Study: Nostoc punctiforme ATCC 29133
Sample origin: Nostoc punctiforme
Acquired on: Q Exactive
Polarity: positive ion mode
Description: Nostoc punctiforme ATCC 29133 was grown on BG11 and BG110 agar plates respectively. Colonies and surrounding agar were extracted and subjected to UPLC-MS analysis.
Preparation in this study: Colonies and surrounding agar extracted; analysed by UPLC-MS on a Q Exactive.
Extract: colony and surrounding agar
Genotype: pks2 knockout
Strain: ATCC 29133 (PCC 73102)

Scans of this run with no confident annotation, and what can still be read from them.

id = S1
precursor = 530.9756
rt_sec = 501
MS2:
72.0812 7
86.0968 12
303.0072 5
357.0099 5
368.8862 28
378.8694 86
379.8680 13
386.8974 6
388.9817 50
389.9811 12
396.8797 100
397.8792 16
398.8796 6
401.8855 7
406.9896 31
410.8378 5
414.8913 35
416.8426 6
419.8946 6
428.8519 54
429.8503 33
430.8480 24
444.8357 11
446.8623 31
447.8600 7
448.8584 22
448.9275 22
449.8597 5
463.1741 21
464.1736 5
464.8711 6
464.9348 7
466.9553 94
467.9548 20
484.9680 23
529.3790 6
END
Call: Likely inorganic or metal-containing ion.

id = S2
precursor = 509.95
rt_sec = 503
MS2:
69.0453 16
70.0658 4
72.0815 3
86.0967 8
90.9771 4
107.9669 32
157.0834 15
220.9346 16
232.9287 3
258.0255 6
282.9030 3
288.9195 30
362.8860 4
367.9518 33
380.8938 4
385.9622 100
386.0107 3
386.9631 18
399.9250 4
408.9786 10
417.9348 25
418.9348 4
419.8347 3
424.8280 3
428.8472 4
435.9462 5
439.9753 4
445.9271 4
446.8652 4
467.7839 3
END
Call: Likely inorganic or metal-containing ion.

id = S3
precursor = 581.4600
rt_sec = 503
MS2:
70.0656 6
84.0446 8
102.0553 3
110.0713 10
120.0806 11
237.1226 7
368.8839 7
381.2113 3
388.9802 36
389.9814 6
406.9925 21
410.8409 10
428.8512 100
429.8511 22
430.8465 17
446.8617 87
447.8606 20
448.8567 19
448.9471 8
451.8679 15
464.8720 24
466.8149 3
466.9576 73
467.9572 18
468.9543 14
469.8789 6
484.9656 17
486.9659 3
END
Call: Low-mass fragments fit 120.0806 C8H10N+, 110.0713 C5H8N3+, 84.0446 C4H6NO+, 70.0656 C4H8N+.

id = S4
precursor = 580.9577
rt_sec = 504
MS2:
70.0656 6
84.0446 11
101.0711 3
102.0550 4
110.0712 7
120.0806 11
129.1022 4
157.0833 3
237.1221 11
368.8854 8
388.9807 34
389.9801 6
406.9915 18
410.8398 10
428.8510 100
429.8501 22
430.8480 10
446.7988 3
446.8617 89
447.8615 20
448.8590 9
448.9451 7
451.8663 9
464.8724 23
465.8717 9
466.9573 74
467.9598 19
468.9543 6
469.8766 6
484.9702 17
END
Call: Likely inorganic or metal-containing ion.

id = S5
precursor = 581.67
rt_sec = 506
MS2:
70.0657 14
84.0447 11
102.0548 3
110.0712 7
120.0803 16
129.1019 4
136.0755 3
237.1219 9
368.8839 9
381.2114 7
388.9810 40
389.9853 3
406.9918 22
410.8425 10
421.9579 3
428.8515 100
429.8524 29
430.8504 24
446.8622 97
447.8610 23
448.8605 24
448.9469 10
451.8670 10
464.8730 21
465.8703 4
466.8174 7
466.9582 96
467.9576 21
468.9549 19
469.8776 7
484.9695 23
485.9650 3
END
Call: Likely inorganic or metal-containing ion.

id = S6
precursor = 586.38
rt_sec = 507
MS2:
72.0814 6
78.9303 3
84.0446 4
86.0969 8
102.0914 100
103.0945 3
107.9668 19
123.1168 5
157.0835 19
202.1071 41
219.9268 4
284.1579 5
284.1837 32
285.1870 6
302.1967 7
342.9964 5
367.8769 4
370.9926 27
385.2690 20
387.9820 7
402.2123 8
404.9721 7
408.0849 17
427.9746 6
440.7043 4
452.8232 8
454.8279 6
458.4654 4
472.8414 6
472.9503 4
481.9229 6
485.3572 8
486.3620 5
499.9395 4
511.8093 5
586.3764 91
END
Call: Low-mass fragments fit 102.0914 C5H12NO+, 86.0969 C5H12N+, 72.0814 C4H10N+.

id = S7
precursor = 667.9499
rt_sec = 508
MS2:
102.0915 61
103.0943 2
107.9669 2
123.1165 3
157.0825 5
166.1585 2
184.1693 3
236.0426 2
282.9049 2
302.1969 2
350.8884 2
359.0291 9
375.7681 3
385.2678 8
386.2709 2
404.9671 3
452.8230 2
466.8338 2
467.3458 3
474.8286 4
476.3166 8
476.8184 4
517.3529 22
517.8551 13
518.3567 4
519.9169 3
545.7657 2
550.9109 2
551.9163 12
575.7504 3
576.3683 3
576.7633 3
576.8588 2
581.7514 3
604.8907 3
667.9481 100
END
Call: Low-mass fragments fit 123.1165 C9H15+, 102.0915 C5H12NO+.

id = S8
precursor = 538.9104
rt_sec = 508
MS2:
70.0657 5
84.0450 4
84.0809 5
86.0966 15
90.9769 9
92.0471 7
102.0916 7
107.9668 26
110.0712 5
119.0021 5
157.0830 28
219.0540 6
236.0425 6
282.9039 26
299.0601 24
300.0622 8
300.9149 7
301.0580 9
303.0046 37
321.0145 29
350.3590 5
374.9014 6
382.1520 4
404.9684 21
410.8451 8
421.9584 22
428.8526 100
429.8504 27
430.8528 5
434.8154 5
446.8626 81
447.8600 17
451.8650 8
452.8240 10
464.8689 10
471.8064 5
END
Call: Likely inorganic or metal-containing ion.
